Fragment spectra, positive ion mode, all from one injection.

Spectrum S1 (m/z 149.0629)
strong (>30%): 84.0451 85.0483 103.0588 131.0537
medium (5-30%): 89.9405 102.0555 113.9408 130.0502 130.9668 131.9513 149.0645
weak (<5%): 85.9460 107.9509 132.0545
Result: Losses from the precursor: H2O to 131.0537, CH2O2 to 103.0588. Formula: undetermined. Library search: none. Observed at 0.0 min.

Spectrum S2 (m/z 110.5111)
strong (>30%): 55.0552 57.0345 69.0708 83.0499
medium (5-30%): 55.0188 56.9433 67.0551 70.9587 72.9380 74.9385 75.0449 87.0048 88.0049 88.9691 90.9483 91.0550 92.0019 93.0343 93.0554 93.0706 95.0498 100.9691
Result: Formula: undetermined. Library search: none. Observed at 0.2 min.

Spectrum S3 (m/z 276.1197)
strong (>30%): 130.0502 [C5H8NO3+] 147.0767 [C5H11N2O3+] 183.9528 184.9490
medium (5-30%): 84.0451 [C4H6NO+] 101.0715 [C4H9N2O+] 164.9848 177.9927 182.9510 208.9958 239.0219 241.0220 276.1201 [C10H18N3O6+ precursor]
weak (<5%): 102.0555 [C4H8NO2+] 202.9600 213.0871 240.0244
Result: Ion formula C10H18N3O6+; adduct and structure open. Likely class: Carboxylic acids and derivatives. Estimated probability 1.00. Observed at 0.4 min.

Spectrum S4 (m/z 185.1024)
strong (>30%): 57.0344 [C3H5O+] 75.0449 [C3H7O2+] 93.0553 [C3H9O3+ (loss of C3H8O3)] 117.9802
medium (5-30%): 69.0707 [C5H9+] 83.0863 97.1018 107.0860 114.9567 115.9644 116.9723 121.1016 139.1120 143.9593 149.0963 161.9699 164.9848 166.9853 167.1070
weak (<5%): 55.0553 [C4H7+] 139.0761 149.1328
Result: Tentative composition C6H17O6+. Estimated probability 0.89. Observed at 0.4 min.

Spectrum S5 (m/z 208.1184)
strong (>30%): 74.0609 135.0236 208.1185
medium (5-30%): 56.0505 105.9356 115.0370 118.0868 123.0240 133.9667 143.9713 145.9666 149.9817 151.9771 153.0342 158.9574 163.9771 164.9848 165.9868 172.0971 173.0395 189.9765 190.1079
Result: Ion formula C8H18NO5+; adduct and structure open. Observed at 0.5 min.

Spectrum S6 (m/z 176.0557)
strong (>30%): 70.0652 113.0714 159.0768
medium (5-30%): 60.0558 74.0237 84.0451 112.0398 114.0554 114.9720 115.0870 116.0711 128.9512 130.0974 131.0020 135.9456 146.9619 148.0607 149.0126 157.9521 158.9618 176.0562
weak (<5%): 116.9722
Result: Tentative composition C6H10NO5+. This spectrum alone may not be enough to confirm it. Some main peaks are unassigned, so the spectrum may be mixed. Observed at 0.7 min.

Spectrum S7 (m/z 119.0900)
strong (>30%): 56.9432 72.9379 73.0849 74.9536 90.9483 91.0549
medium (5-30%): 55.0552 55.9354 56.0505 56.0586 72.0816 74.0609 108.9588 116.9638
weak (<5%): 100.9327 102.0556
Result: Losses from the precursor: CH2O2 to 73.0849. Formula: undetermined. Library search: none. Observed at 0.8 min.

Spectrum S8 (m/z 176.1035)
strong (>30%): 70.0660 [C4H8N+] 113.0714 [C5H9N2O+ (loss of CH5NO2)] 128.9511 131.0019 149.0126 159.0767 [C6H11N2O3+ (loss of NH3)]
medium (5-30%): 55.9354 60.0566 107.9509 114.0555 [C5H8NO2+ (loss of CH6N2O)] 114.9719 115.0871 [C5H11N2O+ (loss of CH3NO2)] 116.0711 [C5H10NO2+ (loss of CH4N2O)] 116.9723 130.9796 135.9456 146.9617 148.9907 153.9563 157.9522 158.9623 167.0231
Result: Tentatively Citrulline, NC(=O)NCCCC(N)C(=O)O (C6H13N3O3, [M+H]+). A better scan would help confirm this. Estimated probability 0.54. Observed at 0.9 min.
Ranked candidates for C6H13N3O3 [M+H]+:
- Citrulline, NC(=O)NCCCC(N)C(=O)O (0.54)
- something else (0.46)

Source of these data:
Organism or sample type: Mus musculus
Mass spectrometer: Q-Exactive
Study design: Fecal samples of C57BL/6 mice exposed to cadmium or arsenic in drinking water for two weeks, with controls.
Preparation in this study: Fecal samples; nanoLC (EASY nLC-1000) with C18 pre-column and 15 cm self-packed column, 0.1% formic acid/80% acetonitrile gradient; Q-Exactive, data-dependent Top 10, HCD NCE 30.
Method: nanoLC Q-Exactive positive DDA
Strain: C57BL/6
Time: 2 weeks exposure
Material: feces
Medium: drinking water
Title: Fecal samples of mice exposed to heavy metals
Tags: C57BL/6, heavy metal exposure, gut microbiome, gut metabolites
